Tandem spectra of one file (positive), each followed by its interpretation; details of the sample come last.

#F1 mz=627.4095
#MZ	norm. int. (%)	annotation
325.1981	100
393.3528	11	C29H45+
314.9610	9
177.1099	8	C8H17O4+
468.4604	8
146.0989	8
168.1044	8
257.1796	8
95.0771	7
373.2577	7
143.1057	7	C8H15O2+
292.2126	7
313.1324	7
417.2984	7	C24H42NaO4+
429.3682	7
195.1061	7
311.2565	7
353.0055	7
518.3165	7
160.0850	6
346.2361	6
373.2270	6
411.2003	6	C19H32NaO8+
107.0851	6	C8H11+
168.9923	6
353.2185	6	C16H33O8+
543.9834	6
160.1303	6
Interpretation: Best ion formula, uncertain: C32H60NaO10+. Another ion of the same compound would help confirm this. It comes off at 404 s.

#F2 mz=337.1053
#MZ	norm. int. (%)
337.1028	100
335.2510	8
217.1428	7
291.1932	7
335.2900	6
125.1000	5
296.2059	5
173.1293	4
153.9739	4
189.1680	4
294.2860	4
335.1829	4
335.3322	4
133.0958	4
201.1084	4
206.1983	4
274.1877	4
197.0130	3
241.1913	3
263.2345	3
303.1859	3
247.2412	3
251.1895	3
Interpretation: The ion is C18H18NaO5+. Another ion of the same compound would help confirm this. It comes off at 418 s.

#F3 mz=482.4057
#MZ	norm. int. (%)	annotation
283.1735	100	C12H27O7+
465.3736	69	C25H53O7+ loss of NH3
466.3813	35
482.4004	24	C25H56NO7+ (precursor)
133.0837	21
284.1759	14
177.1091	12
271.2704	12
146.0941	11
467.3829	11
399.2928	11
111.1157	10	C8H15+
219.1219	9	C10H19O5+
285.2767	9
232.0384	8
429.7982	8
476.1683	8
480.2992	8
480.4077	8
134.0862	8
145.9667	8
178.1125	8
315.2857	8
355.2820	8
458.2110	8
141.1148	8
145.0171	8
150.0252	8
Interpretation: Likely formula C25H52O7 ([M+NH4]+, ion C25H56NO7+). Likely class: Organooxygen compounds. A better scan would help confirm this. It comes off at 404 s.
Possible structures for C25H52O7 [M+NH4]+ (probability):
- CCCCCCCCCCCCCOCCOCCOCCOCCOCCOCCO 27%
- CC(C)CCCCCCCCCCOCCOCCOCCOCCOCCOCCO 12%
- not listed 61%

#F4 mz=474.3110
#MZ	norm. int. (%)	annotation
377.3242	100	C21H45O5+ loss of H3NO3S
195.1211	24
277.1427	21
378.3263	20
373.2117	19
379.3301	15
455.3523	13
211.1236	13
103.0199	11	C4H7OS+
131.0827	11
435.1568	10
105.0661	10
151.0864	10
175.1311	9	C9H19O3+
438.3187	9
133.0820	9
183.2075	9
188.1052	9	C12H14NO+
203.1011	9
417.2661	9
439.3325	9
173.1215	8
199.1452	8	C15H19+
221.1899	8	C15H25O+
249.1920	8
299.1870	8
119.0139	8
181.1252	8
Interpretation: Likely formula C21H44O8S ([M+NH4]+, ion C21H48NO8S+). A better scan would help confirm this. It comes off at 410 s.
Possible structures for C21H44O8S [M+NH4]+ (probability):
- CCCCCCCCCCCCCOCCOCCOCCOCCOS(=O)(=O)O 37%
- not listed 63%

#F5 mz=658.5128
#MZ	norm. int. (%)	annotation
658.5057	100	C33H72NO11+ (precursor)
641.4794	25	C33H69O11+ loss of NH3
642.4816	11
459.2805	7	C20H43O11+
177.1117	6	C8H17O4+
133.0837	5	C6H13O3+
221.1360	5	C10H21O5+
460.2801	5
265.1638	5	C12H25O6+
371.2258	3	C16H35O9+
359.2964	3	C24H39O2+
643.4836	3
471.3432	3
416.2513	3	C17H38NO10+
315.2848	3	C19H39O3+
271.2657	3
597.4403	3
403.2325	2
355.2755	2
232.1263	2
397.2370	2
306.1634	2
309.1883	2	C14H29O7+
341.3002	2	C21H41O3+
502.3323	2
554.8321	2
235.0250	2
239.1609	2	C14H23O3+
Interpretation: Best ion formula, uncertain: C33H72NO11+. Likely class: Organooxygen compounds. A better scan would help confirm this. It comes off at 403 s.

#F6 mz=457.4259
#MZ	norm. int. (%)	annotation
211.2035	100	C14H27O+
229.2155	85	C14H29O2+
247.2265	34	C14H31O3+
455.3094	28
230.2209	22
107.0823	15
212.2094	15
109.1004	14	C8H13+
352.3539	12
135.1145	10	C10H15+
395.2823	10
163.1128	9	C11H15O+
281.2748	9
215.1775	9	C16H23+
253.1495	9
303.1893	9
103.0784	9
139.1074	9
347.2652	9
95.0810	8
125.1289	8
130.9666	8
151.1474	8	C11H19+
431.1595	8
178.1274	8
191.1386	8
209.1292	8
135.0387	8
Interpretation: Best ion formula, uncertain: C28H57O4+. It comes off at 418 s.

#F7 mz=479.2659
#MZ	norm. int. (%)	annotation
399.3035	100	C21H44NaO5+ loss of SO3
283.1735	60	C12H27O7+
465.3757	52
400.3107	27
223.2045	16
177.1113	14	C8H17O4+
241.2154	11	C15H29O2+
133.0838	8	C6H13O3+
174.1066	7
119.0856	6	C9H11+
398.2022	6
183.2204	6
431.1598	6
107.0893	6
207.0272	6
246.9875	6
171.1340	5
377.3247	5
413.1461	5
115.0758	5	C6H11O2+
135.0850	5
195.1229	5	C8H19O5+
461.2294	5
95.0481	5
161.0954	5	C11H13O+
189.0458	5
200.1257	5
415.3475	5
Interpretation: Best ion formula, uncertain: C21H44NaO8S+. It comes off at 412 s.
Possible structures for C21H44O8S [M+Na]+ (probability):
- CCCCCCCCCCCCCOCCOCCOCCOCCOS(=O)(=O)O 53%
- not listed 47%

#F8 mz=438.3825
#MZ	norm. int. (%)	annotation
239.1471	100	C10H23O6+
421.3494	96	C23H49O6+ loss of NH3
133.0841	34
422.3569	32
240.1516	18
423.3685	15
405.3555	10
221.1368	9
187.0324	8
227.2371	8	C15H31O+
298.1494	8
116.9516	7
241.1421	7
145.0986	7	C11H13+
214.1300	7
127.9941	7
157.1181	7
272.2654	7
338.2184	7
89.0630	6
151.1524	6
159.9694	6
183.2115	6	C13H27+
249.0980	6
134.0897	6
139.1497	6
178.1089	6
353.1655	6
Interpretation: Best ion formula, uncertain: C23H52NO6+. A better scan would help confirm this. It comes off at 414 s.
Possible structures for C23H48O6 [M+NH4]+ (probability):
- 2-[2-[2-[2-(2-tridecoxyethoxy)ethoxy]ethoxy]ethoxy]ethanol, CCCCCCCCCCCCCOCCOCCOCCOCCOCCO 9%
- CC(C)CCCCCCCCCCOCCOCCOCCOCCOCCO 4%
- CCCCCCCCCC(CCC)OCCOCCOCCOCCOCCO 3%
- not listed 84%

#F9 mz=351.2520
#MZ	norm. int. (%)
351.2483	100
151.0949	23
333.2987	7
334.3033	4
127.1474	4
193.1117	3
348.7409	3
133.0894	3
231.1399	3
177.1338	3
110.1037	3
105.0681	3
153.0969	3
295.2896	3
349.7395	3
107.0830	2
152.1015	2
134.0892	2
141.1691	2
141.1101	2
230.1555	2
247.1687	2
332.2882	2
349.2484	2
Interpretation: The ion is C19H36NaO4+. Another ion of the same compound would help confirm this. It comes off at 406 s.

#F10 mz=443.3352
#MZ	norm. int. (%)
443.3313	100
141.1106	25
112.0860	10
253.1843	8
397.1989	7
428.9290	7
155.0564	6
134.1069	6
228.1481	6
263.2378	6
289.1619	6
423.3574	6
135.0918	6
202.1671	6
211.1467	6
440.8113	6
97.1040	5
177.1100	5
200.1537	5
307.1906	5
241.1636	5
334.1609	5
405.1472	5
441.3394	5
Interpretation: The ion is C23H48NaO6+. Another ion of the same compound would help confirm this. It comes off at 403 s.

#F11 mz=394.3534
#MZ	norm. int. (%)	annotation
195.1208	100	C8H19O5+
377.3258	86	C21H45O5+ loss of NH3
196.1238	19
378.3298	15
353.1700	15
133.0862	14
379.3286	13
271.2573	12
315.2893	11	C19H39O3+ loss of C2H9NO2
177.1103	10
178.1142	9
149.0236	8
184.2153	8
329.1499	7
376.7228	7
157.1011	7
197.1214	7
298.2077	7
342.1419	7
331.1813	6
349.1814	5
Interpretation: Likely formula C21H44O5 ([M+NH4]+, ion C21H48NO5+). It comes off at 416 s.
Possible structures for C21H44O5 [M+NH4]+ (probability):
- 2-[2-[2-(2-tridecoxyethoxy)ethoxy]ethoxy]ethanol, CCCCCCCCCCCCCOCCOCCOCCOCCO 10%
- not listed 90%

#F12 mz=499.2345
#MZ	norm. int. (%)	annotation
177.0902	100	C11H13O2+
105.0319	18	C7H5O+
377.1918	17	C21H29O6+
178.0927	13
378.1962	4
497.3545	4
179.0961	3
123.0431	3
Interpretation: Best ion formula, uncertain: C28H35O8+. It comes off at 407 s.

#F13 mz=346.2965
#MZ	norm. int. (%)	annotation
237.2197	100	C16H29O+
311.2574	81	C19H35O3+ loss of H2O + NH3
219.2089	74	C16H27+
121.0998	31	C9H13+
255.2310	31	C16H31O2+ loss of C3H9NO2
329.2633	27	C19H37O4+ loss of NH3
220.2128	23
135.1173	19	C10H15+
139.1121	18	C9H15O+
230.1339	16
137.1326	15	C10H17+
149.1298	14	C11H17+
111.0801	14	C7H11O+
123.1170	12	C9H15+
93.0685	12	C7H9+
107.0851	12	C8H11+
109.0977	11
238.2223	10
95.0810	8
293.1718	8
312.2565	8
101.0978	8
139.1426	7
97.1020	7	C7H13+
125.0955	7	C8H13O+
199.1625	6
136.1167	6
161.1307	6	C12H17+
Interpretation: Likely formula C19H36O4 ([M+NH4]+, ion C19H40NO4+). Likely class: Glycerolipids. It comes off at 406 s.

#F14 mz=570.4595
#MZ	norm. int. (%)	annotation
570.4559	100	C29H64NO9+ (precursor)
553.4289	88	C29H61O9+ loss of NH3
371.2256	46	C16H35O9+
554.4291	25	C28H60NO9+ loss of CH4
133.0838	23	C6H13O3+
271.2632	16	C17H35O2+
372.2285	13
177.1106	12	C8H17O4+
555.4290	12
315.2906	11
221.1356	9	C10H21O5+
183.2064	9
310.1902	9
327.2019	8	C14H31O8+
265.1631	8	C12H25O6+
332.7271	7
539.4997	7
568.4243	6
135.0981	6
256.2624	6	C16H34NO+
308.1497	6
262.1971	6	C13H28NO4+
158.0815	6	C7H12NO3+
99.0414	5
362.2056	5
496.3128	5
309.2025	5	C18H29O4+
240.1619	5
Interpretation: Best ion formula, uncertain: C29H64NO9+. Another ion of the same compound would help confirm this. It comes off at 412 s.

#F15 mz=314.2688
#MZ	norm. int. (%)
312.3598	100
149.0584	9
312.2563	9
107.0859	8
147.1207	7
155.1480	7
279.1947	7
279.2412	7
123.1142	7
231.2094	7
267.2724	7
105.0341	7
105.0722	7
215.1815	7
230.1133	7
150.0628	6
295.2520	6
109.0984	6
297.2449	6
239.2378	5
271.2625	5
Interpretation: Best ion formula, uncertain: C18H36NO3+. Much of the strong signal is not assigned to this ion. It comes off at 408 s.

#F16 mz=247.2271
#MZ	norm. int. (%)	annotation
229.2134	100	C14H29O2+ loss of H2O
247.2241	43	C14H31O3+ (precursor)
230.2190	29
115.0778	15
245.0632	11
162.8944	11
147.1113	10
236.1449	10
89.0573	10
163.1229	9
200.1058	9
111.1136	8
135.0733	8
163.1534	8
208.9940	8
229.0739	8
149.1269	6
191.1734	6
Interpretation: Best ion formula, uncertain: C14H31O3+. A better scan would help confirm this. It comes off at 419 s.

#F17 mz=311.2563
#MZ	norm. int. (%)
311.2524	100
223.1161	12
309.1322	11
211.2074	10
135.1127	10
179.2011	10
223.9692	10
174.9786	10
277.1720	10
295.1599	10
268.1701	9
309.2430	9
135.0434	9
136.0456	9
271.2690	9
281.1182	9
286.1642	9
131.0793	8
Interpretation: Best ion formula, uncertain: C19H35O3+. A better scan would help confirm this. It comes off at 417 s.

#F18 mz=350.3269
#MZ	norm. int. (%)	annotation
151.0948	100	C6H15O4+
333.2982	31	C19H41O4+ loss of NH3
133.0853	14
334.3038	10
216.0895	9
115.0906	8
252.2425	8
141.1621	8	C10H21+
142.9408	8
116.0739	7
309.2045	7
102.0676	7
127.1489	7	C9H19+
215.1902	7
332.2592	7
232.2112	6
238.1596	6
295.2384	6
183.2155	5
Interpretation: Likely formula C19H40O4 ([M+NH4]+, ion C19H44NO4+). Likely class: Organooxygen compounds. A better scan would help confirm this. It comes off at 409 s.

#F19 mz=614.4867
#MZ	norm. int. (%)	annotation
614.4822	100	C31H68NO10+ (precursor)
597.4556	19	C31H65O10+ loss of NH3
415.2519	10	C18H39O10+
598.4560	9
177.1098	6	C8H17O4+
133.0851	5	C6H13O3+
309.1887	4	C14H29O7+
315.2873	3	C19H39O3+
553.4304	3	C29H61O9+ loss of C2H7NO
327.2012	3	C14H31O8+
134.0922	3
416.2430	2	C17H38NO10+
221.1393	2
265.1649	2	C12H25O6+
509.3839	2
271.2546	2
299.1971	2	C20H27O2+
353.2188	2
155.0910	2
599.4619	2
311.2144	2
337.1988	2	C19H29O5+
270.2121	2
488.8288	2
506.0778	2
239.1424	2	C17H19O+
312.2534	2	C18H34NO3+
325.1936	2
Interpretation: Best ion formula, uncertain: C31H68NO10+. Likely class: Organooxygen compounds. A better scan would help confirm this. It comes off at 405 s.

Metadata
Species: Homo sapiens
MS platform: maXis
Study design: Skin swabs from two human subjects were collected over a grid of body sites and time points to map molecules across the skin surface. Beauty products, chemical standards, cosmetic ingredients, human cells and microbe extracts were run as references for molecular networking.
Material: skin swab
Study: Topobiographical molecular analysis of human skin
